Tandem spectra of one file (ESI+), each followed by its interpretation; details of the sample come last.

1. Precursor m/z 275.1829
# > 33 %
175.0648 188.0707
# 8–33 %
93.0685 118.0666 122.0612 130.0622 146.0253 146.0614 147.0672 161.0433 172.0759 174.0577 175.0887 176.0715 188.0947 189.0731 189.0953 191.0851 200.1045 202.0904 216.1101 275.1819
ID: Losses from the precursor: C3H9N to 216.1101. It comes off at 9.5 min.

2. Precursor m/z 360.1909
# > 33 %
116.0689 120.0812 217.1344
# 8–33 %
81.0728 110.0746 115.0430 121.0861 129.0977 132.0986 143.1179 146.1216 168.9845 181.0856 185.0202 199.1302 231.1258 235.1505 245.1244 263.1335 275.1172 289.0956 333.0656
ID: Best ion formula, uncertain: C19H26N3O4+. It comes off at 3.2 min.

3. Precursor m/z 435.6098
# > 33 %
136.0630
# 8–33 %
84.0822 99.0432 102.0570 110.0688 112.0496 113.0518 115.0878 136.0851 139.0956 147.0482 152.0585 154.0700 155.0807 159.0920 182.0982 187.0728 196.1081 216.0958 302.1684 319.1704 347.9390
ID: Low-mass fragments fit 115.0878 C5H11N2O+, 112.0496 C4H6N3O+, 84.0822 C5H10N+. It comes off at 2.6 min.

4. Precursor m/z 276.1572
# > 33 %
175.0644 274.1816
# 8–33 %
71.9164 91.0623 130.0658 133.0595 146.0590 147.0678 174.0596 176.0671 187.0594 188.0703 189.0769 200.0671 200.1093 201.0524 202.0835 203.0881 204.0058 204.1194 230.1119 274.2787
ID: Composition C16H22NO3+; not identified further. This scan alone may not settle the call. Much of the strong signal is not assigned to this ion. It comes off at 11.9 min.

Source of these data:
Study organism: Homo sapiens
Mass spectrometer: maXis
Preparation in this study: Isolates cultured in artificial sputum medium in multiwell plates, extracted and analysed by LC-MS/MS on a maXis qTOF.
Medium: artificial sputum medium
Material: culture
Study: CF Strains ASM Media
